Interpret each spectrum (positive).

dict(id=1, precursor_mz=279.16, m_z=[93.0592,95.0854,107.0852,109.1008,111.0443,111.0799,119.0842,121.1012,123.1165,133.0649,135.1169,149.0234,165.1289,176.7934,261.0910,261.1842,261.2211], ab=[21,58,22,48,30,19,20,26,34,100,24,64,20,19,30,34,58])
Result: Low-mass fragments fit 135.1169 C10H15+, 123.1165 C9H15+, 121.1012 C9H13+, 111.0443 C6H7O2+, 109.1008 C8H13+, 107.0852 C8H11+, 95.0854 C7H11+. Elutes at 11.3 min.

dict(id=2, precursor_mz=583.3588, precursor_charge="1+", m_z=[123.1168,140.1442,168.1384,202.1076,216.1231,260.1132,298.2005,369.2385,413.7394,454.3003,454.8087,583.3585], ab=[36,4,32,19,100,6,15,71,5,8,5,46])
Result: Low-mass fragments fit 168.1384 C10H18NO+, 123.1168 C9H15+. Elutes at 11.3 min.

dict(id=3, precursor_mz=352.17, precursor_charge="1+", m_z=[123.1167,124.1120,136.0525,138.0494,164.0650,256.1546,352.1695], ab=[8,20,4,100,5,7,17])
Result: Low-mass fragments fit 124.1120 C8H14N+, 123.1167 C9H15+. Elutes at 11.7 min.

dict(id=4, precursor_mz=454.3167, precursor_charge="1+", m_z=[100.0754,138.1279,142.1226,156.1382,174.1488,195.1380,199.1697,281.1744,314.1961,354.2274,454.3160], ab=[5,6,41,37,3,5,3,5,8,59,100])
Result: Low-mass fragments fit 138.1279 C9H16N+. Elutes at 11.4 min.

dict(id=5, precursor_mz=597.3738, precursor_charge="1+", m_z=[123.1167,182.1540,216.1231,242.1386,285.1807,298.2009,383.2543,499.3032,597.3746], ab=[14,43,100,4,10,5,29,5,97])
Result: Low-mass fragments fit 123.1167 C9H15+. Elutes at 11.6 min.

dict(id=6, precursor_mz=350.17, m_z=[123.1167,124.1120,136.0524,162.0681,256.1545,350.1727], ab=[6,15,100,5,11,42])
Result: Low-mass fragments fit 124.1120 C8H14N+, 123.1167 C9H15+. Elutes at 11.6 min.

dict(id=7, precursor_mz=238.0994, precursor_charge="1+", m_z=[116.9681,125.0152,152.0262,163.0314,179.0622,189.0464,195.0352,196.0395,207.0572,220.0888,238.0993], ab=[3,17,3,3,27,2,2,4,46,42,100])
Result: Not annotated. Elutes at 12.0 min.

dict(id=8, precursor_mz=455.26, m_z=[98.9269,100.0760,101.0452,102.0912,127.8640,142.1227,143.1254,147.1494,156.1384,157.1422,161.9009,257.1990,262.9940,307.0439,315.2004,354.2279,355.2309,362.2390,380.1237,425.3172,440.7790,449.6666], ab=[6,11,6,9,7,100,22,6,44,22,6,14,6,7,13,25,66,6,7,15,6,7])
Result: Low-mass fragments fit 156.1384 C9H18NO+, 147.1494 C7H19N2O+, 142.1227 C8H16NO+, 100.0760 C5H10NO+. Elutes at 11.3 min.

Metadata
Species: Papio anubis
Instrument: LTQ Orbitrap Velos (Thermo Scientific)
Study design: Study of how moderate maternal nutrient restriction causing intrauterine growth restriction affects fetal baboon cardiac tissue. Lipidomics of fetal heart tissue was done, with fetuses from control-fed or 70% diet-restricted mothers.
Preparation in this study: Lipid extraction from fetal left ventricle tissue; nanoACQUITY UPLC HSS T3 reverse-phase column, positive ESI, LTQ Orbitrap Velos, m/z 200-2000.
This injection: material: fetal cardiac tissue
Dataset: MetaboLights MTBLS426 - GNPS Sexual dimorphism in the fetal cardiac response to maternal nutrient restriction.
Tags: Papio anubis
